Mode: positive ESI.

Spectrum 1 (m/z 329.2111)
105.0699 ... 46 (C8H9+), 123.0441 ... 43 (C7H7O2+), 145.1013 ... 60 (C11H13+), 147.1169 ... 41 (C11H15+), 157.1010 ... 41 (C12H13+), 159.1168 ... 53 (C12H15+), 209.1328 ... 37 (C16H17+), 265.1625 ... 44, 267.1739 ... 79 (C19H23O+ loss of C2H6O2), 283.1734 ... 48, 285.1841 ... 37 (C19H25O2+ loss of C2H4O), 311.2050 ... 88, 313.1796 ... 43 (C20H25O3+ loss of CH4), 329.2151 ... 100 (precursor)
ID: The ion is C21H29O3+. Elutes at 179 s.

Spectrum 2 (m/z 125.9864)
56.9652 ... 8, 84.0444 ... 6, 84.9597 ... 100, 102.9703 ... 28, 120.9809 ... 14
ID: Probably not a sample metabolite as such: calcium adduct ion, CaC3H4NO2+. Elutes at 180 s.

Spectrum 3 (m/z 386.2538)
107.0491 ... 16 (C7H7O+), 126.0236 ... 10, 147.0806 ... 28 (C10H11O+), 165.0910 ... 100 (C10H13O2+), 166.0945 ... 12, 180.1019 ... 55 (C10H14NO2+), 229.1585 ... 17, 234.0790 ... 11, 261.1480 ... 10, 269.1896 ... 13 (C19H25O+), 275.1635 ... 37 (C17H23O3+), 315.1945 ... 17 (C20H27O3+ loss of H9NO3), 316.1909 ... 34 (C19H26NO3+ loss of CH10O3), 333.2048 ... 13 (C20H29O4+ loss of 2 H2O + NH3)
ID: Tentative composition C20H36NO6+. Elutes at 181 s.

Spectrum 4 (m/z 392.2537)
57.0703 ... 9 (C4H9+), 70.0654 ... 12 (C4H8N+), 71.0858 ... 12 (C5H11+), 86.0965 ... 100 (C5H12N+), 120.0809 ... 82 (C8H10N+), 149.0234 ... 80 (C8H5O3+), 150.0267 ... 13, 163.0752 ... 9 (C10H11O2+), 175.0755 ... 14 (C11H11O2+), 199.1805 ... 21 (C11H23N2O+), 233.1647 ... 45 (C14H21N2O+), 234.1681 ... 10, 235.0964 ... 15 (C13H15O4+), 261.1594 ... 13 (C15H21N2O2+)
ID: Tentatively Leu-Ile-Phe, CCC(C)C(NC(=O)C(N)CC(C)C)C(=O)NC(Cc1ccccc1)C(=O)O or a related isomer (C21H33N3O4, [M+H]+). Elutes at 181 s.

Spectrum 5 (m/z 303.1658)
124.0759 ... 22 (C7H10NO+), 138.0915 ... 4, 180.1019 ... 100 (C10H14NO2+), 181.1054 ... 13
ID: Tentative composition C12H23N4O5+. May be an in-source fragment. Elutes at 182 s.

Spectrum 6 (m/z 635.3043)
70.0654 ... 12 (C4H8N+), 72.0809 ... 9 (C4H10N+), 86.0964 ... 25 (C5H12N+), 120.0809 ... 18 (C8H10N+), 137.0602 ... 6 (C8H9O2+), 148.0759 ... 31 (C9H10NO+), 166.0862 ... 49 (C9H12NO2+), 180.1022 ... 6 (C10H14NO2+), 194.0844 ... 21 (C13H10N2+•), 273.1589 ... 25 (C16H21N2O2+), 301.1538 ... 31 (C17H21N2O3+), 319.1646 ... 44 (C17H23N2O4+), 343.1651 ... 100 (C19H23N2O4+), 344.1714 ... 60 (C16H26NO7+)
ID: Tentative composition C34H43N4O8+. Elutes at 183 s.

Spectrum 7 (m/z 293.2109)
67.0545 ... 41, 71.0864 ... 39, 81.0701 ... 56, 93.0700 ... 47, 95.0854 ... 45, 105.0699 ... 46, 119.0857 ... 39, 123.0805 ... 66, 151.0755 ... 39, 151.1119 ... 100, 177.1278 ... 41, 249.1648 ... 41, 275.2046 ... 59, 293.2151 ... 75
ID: Low-mass fragments fit 119.0857 C9H11+, 105.0699 C8H9+, 95.0854 C7H11+, 93.0700 C7H9+, 81.0701 C6H9+, 71.0864 C5H11+, 67.0545 C5H7+. Formula: undetermined. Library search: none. Elutes at 183 s.

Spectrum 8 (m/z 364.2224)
148.0757 ... 71 (C9H10NO+), 166.0862 ... 100 (C9H12NO2+), 167.0900 ... 12, 180.1020 ... 10 (C10H14NO2+), 194.0813 ... 43 (C10H12NO3+), 273.1592 ... 36 (C16H21N2O2+ loss of C3H9NO2), 274.1627 ... 8, 283.1685 ... 17, 291.1685 ... 9 (C16H23N2O3+ loss of C3H7NO), 301.1584 ... 38, 301.1800 ... 9, 302.1618 ... 9, 319.1701 ... 40, 320.1674 ... 10
ID: Tentative composition C19H30N3O4+. This scan alone may not settle the call. Elutes at 184 s.

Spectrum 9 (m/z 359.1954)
72.0810 ... 15 (C4H10N+), 81.0701 ... 15 (C6H9+), 86.0965 ... 48 (C5H12N+), 135.0807 ... 16 (C9H11O+), 137.0599 ... 26 (C8H9O2+), 163.0752 ... 26 (C10H11O2+), 288.0898 ... 16, 296.1689 ... 20, 298.1855 ... 16, 324.1591 ... 51 (C20H22NO3+ loss of H2O + NH3), 325.1681 ... 17 (C20H23NO3+•), 342.1695 ... 100 (C20H24NO4+ loss of NH3), 343.1742 ... 23, 359.1956 ... 27 (precursor)
ID: The ion is C20H27N2O4+. This scan alone may not settle the call. Elutes at 184 s.

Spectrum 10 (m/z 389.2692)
57.0703 ... 11 (C4H9+), 71.0858 ... 15 (C5H11+), 72.0810 ... 10, 95.0854 ... 11 (C7H11+), 107.0855 ... 13 (C8H11+), 109.1012 ... 10 (C8H13+), 145.1013 ... 10 (C11H13+), 147.1171 ... 11 (C11H15+), 149.0234 ... 100 (C8H5O3+), 159.1167 ... 14 (C12H15+), 167.0362 ... 12, 353.2474 ... 31 (C24H33O2+ loss of 2 H2O), 354.2499 ... 12, 371.2577 ... 11 (C24H35O3+ loss of H2O)
ID: Ion C24H37O4+, likely [M+H]+ of C24H36O4; structure open. Elutes at 184 s.
Candidates for C24H36O4 [M+H]+, with the chance of each: 3,12-Diketocholanic acid, CC(CCC(=O)O)C1CCC2C3CCC4CC(=O)CCC4(C)C3CC(=O)C12C (6%); CC(=O)OC1CCC2(C)C(CC=C3C2CCC2(C)C3CCC2C(C)C(=O)O)C1 (6%); something else (88%)

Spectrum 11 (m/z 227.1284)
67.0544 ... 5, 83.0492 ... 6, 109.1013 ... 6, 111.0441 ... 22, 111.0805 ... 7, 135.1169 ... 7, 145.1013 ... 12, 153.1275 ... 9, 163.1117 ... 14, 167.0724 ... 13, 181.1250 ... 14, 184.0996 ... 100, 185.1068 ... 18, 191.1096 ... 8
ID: The ion is C12H19O4+. May be an in-source fragment. Much of the strong signal is not assigned to this ion. Elutes at 185 s.

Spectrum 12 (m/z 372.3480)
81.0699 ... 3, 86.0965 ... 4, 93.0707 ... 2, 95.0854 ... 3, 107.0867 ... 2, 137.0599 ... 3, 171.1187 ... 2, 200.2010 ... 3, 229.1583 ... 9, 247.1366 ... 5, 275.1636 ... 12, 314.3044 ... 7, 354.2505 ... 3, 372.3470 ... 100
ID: Tentative composition C22H46NO3+. This scan alone may not settle the call. Elutes at 186 s.

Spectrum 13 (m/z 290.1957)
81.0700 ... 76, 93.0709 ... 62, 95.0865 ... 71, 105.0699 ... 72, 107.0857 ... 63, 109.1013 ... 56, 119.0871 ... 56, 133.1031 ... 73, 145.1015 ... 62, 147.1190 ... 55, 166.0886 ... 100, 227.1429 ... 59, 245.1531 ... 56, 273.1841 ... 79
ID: Tentative composition C14H28NO5+. This scan alone may not settle the call. Much of the strong signal is not assigned to this ion. Elutes at 186 s.

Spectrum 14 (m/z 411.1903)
86.0965 ... 16 (C5H12N+), 120.0824 ... 9, 124.0758 ... 17 (C7H10NO+), 147.0444 ... 6 (C9H7O2+), 177.0547 ... 16 (C10H9O3+), 228.1025 ... 5 (C14H14NO2+), 242.1178 ... 7 (C15H16NO2+), 270.1125 ... 7 (C16H16NO3+), 286.1068 ... 18 (C16H16NO4+), 287.1142 ... 100 (C16H17NO4+•), 288.1214 ... 73 (C16H18NO4+), 289.1247 ... 11, 349.2002 ... 6, 411.1916 ... 48 (precursor)
ID: [M+H]+ of C23H26N2O5; best candidate, uncertain: COc1cc(C=CC(=O)NCCCCNC(=O)C=Cc2ccc(O)cc2)ccc1O. Class: Cinnamic acids and derivatives. This scan alone may not settle the call. Elutes at 187 s.
Candidates for C23H26N2O5 [M+H]+, with the chance of each: COc1cc(C=CC(=O)NCCCCNC(=O)C=Cc2ccc(O)cc2)ccc1O (60%); Coumaroyl feruloylputrescine, COc1cc(C=CC(=O)N(CCCCN)C(=O)C=Cc2ccc(O)cc2)ccc1O (3%); something else (37%)

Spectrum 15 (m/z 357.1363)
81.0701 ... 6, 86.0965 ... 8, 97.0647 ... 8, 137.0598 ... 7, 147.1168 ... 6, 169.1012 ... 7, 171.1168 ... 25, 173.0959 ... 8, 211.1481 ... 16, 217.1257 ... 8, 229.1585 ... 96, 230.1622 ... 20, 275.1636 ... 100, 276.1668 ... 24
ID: Low-mass fragments fit 171.1168 C13H15+, 169.1012 C13H13+, 147.1168 C11H15+, 86.0965 C5H12N+, 81.0701 C6H9+. Formula: undetermined. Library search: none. Elutes at 188 s.

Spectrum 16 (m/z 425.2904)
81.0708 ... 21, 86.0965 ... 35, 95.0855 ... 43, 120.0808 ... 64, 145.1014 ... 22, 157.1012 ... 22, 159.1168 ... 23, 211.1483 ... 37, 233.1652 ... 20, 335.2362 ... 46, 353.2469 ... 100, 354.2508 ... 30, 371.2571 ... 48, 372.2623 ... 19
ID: Precursor loses 3 H2O to 371.2571. Low-mass fragments fit 159.1168 C12H15+, 157.1012 C12H13+, 145.1014 C11H13+, 120.0808 C8H10N+, 95.0855 C7H11+, 86.0965 C5H12N+, 81.0708 C6H9+. Formula: undetermined. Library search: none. Elutes at 188 s.

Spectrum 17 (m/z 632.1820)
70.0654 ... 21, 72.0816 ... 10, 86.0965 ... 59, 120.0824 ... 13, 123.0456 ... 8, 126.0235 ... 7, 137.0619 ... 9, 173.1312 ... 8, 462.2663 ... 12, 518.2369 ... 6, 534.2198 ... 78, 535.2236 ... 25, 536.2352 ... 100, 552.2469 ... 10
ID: Low-mass fragments fit 86.0965 C5H12N+, 72.0816 C4H10N+, 70.0654 C4H8N+. Formula: undetermined. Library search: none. Elutes at 188 s.

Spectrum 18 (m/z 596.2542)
126.0220 ... 100 (C2H8NO3S+), 159.1166 ... 15 (C12H15+), 199.1483 ... 17 (C15H19+), 208.0638 ... 28 (C7H14NO4S+), 209.1324 ... 30 (C16H17+), 213.1637 ... 14 (C16H21+), 227.1430 ... 27 (C16H19O+), 227.1783 ... 12 (C17H23+), 319.2412 ... 32 (C24H31+), 337.2517 ... 63 (C24H33O+), 338.2550 ... 18, 462.2670 ... 78 (C22H40NO9+), 463.2704 ... 27, 480.2759 ... 10
ID: Tentatively 3-Sulfocholyltaurine, CC(CCC(=O)NCCS(=O)(=O)O)C1CCC2C3C(O)CC4CC(OS(=O)(=O)O)CCC4(C)C3CC(O)C12C or a related isomer (C26H45NO10S2, [M+H]+). Class: Steroids and steroid derivatives. Elutes at 189 s.
Candidates for C26H45NO10S2 [M+H]+, with the chance of each: 3-Sulfocholyltaurine, CC(CCC(=O)NCCS(=O)(=O)O)C1CCC2C3C(O)CC4CC(OS(=O)(=O)O)CCC4(C)C3CC(O)C12C (40%); CC(CCC(=O)NCCS(=O)(=O)O)C1CCC2C3C(OS(=O)(=O)O)CC4CC(O)CCC4(C)C3CC(O)C12C (13%); CC(CCC(=O)NCCS(=O)(=O)O)C1CCC2C3C(OS(=O)(=O)O)C(O)C4CC(O)CCC4(C)C3CCC12C (6%); something else (41%)

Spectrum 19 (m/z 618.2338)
70.0654 ... 4, 86.0964 ... 4 (C5H12N+), 148.0040 ... 100, 337.2535 ... 4, 359.2342 ... 4, 395.2557 ... 29, 396.2596 ... 8, 484.2485 ... 17, 485.2532 ... 5, 502.2608 ... 19, 503.2649 ... 5, 520.2704 ... 21 (C26H43NNaO6S+ loss of H2O4S), 521.2733 ... 7, 538.2785 ... 5 (C26H45NNaO7S+ loss of SO3)
ID: Tentatively 3-Sulfocholyltaurine, CC(CCC(=O)NCCS(=O)(=O)O)C1CCC2C3C(O)CC4CC(OS(=O)(=O)O)CCC4(C)C3CC(O)C12C or a related isomer (C26H45NO10S2, [M+Na]+). Class: Steroids and steroid derivatives. Elutes at 189 s.
Candidates for C26H45NO10S2 [M+Na]+, with the chance of each: 3-Sulfocholyltaurine, CC(CCC(=O)NCCS(=O)(=O)O)C1CCC2C3C(O)CC4CC(OS(=O)(=O)O)CCC4(C)C3CC(O)C12C (14%); CC(CCC(=O)NCCS(=O)(=O)O)C1CCC2C3C(OS(=O)(=O)O)CC4CC(O)CCC4(C)C3CC(O)C12C (9%); CC(CCC(=O)NCCS(=O)(=O)O)C1CCC2C3C(OS(=O)(=O)O)C(O)C4CC(O)CCC4(C)C3CCC12C (7%); something else (70%)

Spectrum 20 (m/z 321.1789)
55.0547 ... 10 (C4H7+), 83.0856 ... 18 (C6H11+), 108.0808 ... 53 (C7H10N+), 126.0915 ... 45 (C7H12NO+), 136.0759 ... 17 (C8H10NO+), 150.0914 ... 78 (C9H12NO+), 168.1019 ... 100 (C9H14NO2+), 169.1051 ... 11, 178.0862 ... 60 (C10H12NO2+), 196.0973 ... 29 (C10H14NO3+), 275.1748 ... 31 (C16H23N2O2+ loss of CH2O2), 293.1854 ... 9 (C16H25N2O3+ loss of CO), 303.1689 ... 29 (C17H23N2O3+ loss of H2O), 321.1797 ... 9 (precursor)
ID: Ion C17H25N2O4+, likely [M+H]+ of C17H24N2O4; structure open. Elutes at 190 s.

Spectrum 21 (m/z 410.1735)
231.1492 ... 4 (C14H19N2O+), 243.1489 ... 100 (C15H19N2O+), 244.1522 ... 18, 285.1589 ... 49 (C17H21N2O2+), 286.1622 ... 10, 287.1133 ... 4, 410.1739 ... 14 (precursor)
ID: Tentative composition C19H28N3O5S+. Elutes at 192 s.

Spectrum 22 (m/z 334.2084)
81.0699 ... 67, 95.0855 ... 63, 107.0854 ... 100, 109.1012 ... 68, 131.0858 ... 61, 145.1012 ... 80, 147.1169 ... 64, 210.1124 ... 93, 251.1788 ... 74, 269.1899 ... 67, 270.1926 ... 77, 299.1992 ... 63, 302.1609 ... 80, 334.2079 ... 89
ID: The ion is C20H29O4+. The selected precursor is its M+1 isotope peak. Elutes at 192 s.

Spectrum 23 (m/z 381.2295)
105.0697 ... 17 (C8H9+), 147.0441 ... 31 (C9H7O2+), 147.1170 ... 47 (C11H15+), 175.1117 ... 100 (C12H15O+), 176.1151 ... 17, 193.1225 ... 86 (C12H17O2+), 228.0476 ... 67, 235.1482 ... 23 (C18H19+), 283.1686 ... 17 (C19H23O2+ loss of C2H10O4), 301.1839 ... 14, 345.2058 ... 52 (C21H29O4+ loss of 2 H2O), 346.2142 ... 16 (C21H30O4+•), 363.2170 ... 69 (C21H31O5+ loss of H2O), 364.2184 ... 16
ID: Ion C21H33O6+, likely [M+H]+ of C21H32O6; structure open. Elutes at 192 s.

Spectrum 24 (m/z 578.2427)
86.0972 ... 18 (C5H12N+), 126.0220 ... 93 (C2H8NO3S+), 159.1165 ... 21 (C12H15+), 199.1515 ... 17 (C12H23S+), 208.0671 ... 23, 209.1327 ... 24 (C16H17+), 211.1479 ... 13 (C16H19+), 213.1635 ... 23 (C16H21+), 227.1429 ... 25 (C16H19O+), 319.2413 ... 37 (C24H31+), 337.2517 ... 67 (C24H33O+), 338.2552 ... 18, 462.2669 ... 100 (C22H40NO9+), 463.2713 ... 36
ID: Tentatively 3-Sulfocholyltaurine, CC(CCC(=O)NCCS(=O)(=O)O)C1CCC2C3C(O)CC4CC(OS(=O)(=O)O)CCC4(C)C3CC(O)C12C or a related isomer (C26H45NO10S2, [M+H-H2O]+). Class: Steroids and steroid derivatives. Elutes at 192 s.
Candidates, with the chance of each: 3-Sulfocholyltaurine, CC(CCC(=O)NCCS(=O)(=O)O)C1CCC2C3C(O)CC4CC(OS(=O)(=O)O)CCC4(C)C3CC(O)C12C as [M+H-H2O]+ (20%); CC(CCC(=O)NCCS(=O)(=O)O)C1CCC2C3C(OS(=O)(=O)O)CC4CC(O)CCC4(C)C3CC(O)C12C as [M+H-H2O]+ (7%); CC(CCC(=O)NCCS(=O)(=O)O)C1CCC2C3C(O)C=C4CC(OS(=O)(=O)O)CCC4(C)C3CCC12C as [M+H]+ (6%); something else (67%)

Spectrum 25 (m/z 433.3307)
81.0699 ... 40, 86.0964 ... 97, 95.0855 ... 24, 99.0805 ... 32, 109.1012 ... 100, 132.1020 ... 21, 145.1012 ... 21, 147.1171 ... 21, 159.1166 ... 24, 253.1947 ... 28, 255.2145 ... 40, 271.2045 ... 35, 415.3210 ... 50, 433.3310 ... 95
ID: Precursor loses H2O to 415.3210. Low-mass fragments fit 159.1166 C12H15+, 147.1171 C11H15+, 145.1012 C11H13+, 109.1012 C8H13+, 95.0855 C7H11+, 86.0964 C5H12N+, 81.0699 C6H9+. Formula: undetermined. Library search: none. Elutes at 193 s.

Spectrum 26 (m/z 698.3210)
180.1019 ... 23 (C10H14NO2+), 225.1384 ... 14, 271.1435 ... 13, 283.1434 ... 23, 284.1503 ... 14, 301.1537 ... 25, 303.1695 ... 8 (C17H23N2O3+), 325.1539 ... 17, 408.1589 ... 11 (C19H26N3O5S+), 450.1694 ... 100, 451.1742 ... 36, 573.2372 ... 13 (C28H37N4O7S+), 574.2417 ... 9 (C33H36NO8+), 698.3213 ... 19 (precursor)
ID: Ion C35H48N5O8S+, likely [M+H]+ of C35H47N5O8S; structure open. Class: Tetrapyrroles and derivatives. Elutes at 193 s.

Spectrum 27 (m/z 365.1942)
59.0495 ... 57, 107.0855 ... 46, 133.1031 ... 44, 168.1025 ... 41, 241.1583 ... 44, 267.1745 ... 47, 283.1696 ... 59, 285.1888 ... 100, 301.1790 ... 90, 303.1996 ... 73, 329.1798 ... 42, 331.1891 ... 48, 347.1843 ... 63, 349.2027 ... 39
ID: Precursor loses H2O to 347.1843, CH2O2 + H2O to 301.1790. Low-mass fragments fit 107.0855 C8H11+, 59.0495 C3H7O+. Formula: undetermined. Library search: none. Elutes at 194 s.

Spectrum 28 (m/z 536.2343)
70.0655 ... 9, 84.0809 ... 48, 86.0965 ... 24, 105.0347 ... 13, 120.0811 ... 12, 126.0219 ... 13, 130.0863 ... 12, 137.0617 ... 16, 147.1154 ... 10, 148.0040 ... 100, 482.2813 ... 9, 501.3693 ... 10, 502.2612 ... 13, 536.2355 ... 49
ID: Low-mass fragments fit 120.0811 C8H10N+, 86.0965 C5H12N+, 84.0809 C5H10N+, 70.0655 C4H8N+. Formula: undetermined. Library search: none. Elutes at 194 s.

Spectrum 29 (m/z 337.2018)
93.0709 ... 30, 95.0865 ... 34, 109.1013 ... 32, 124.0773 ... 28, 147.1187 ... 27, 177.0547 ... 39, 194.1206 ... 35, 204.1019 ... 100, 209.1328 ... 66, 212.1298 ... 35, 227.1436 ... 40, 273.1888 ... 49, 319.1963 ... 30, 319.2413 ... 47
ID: The ion is C19H29O5+. This scan alone may not settle the call. Elutes at 194 s.

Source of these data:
Sample origin: Mus musculus
MS platform: Q-Exactive
Preparation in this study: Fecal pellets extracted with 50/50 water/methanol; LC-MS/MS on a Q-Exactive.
Run details: material: feces; latitude and longitude as deposited: 32.84 N, 117.26 W; treatment: intermittent hypoxia (IHH); genotype: LDLR knockout; medium: high-fat diet; time: collection 4; cage: 2; setting: In chamber; dose: 8 weeks; extract: 50/50 water/methanol
Study: Mouse Fecal Metabolites
Tags: Mouse, Fecal, Feces
Repository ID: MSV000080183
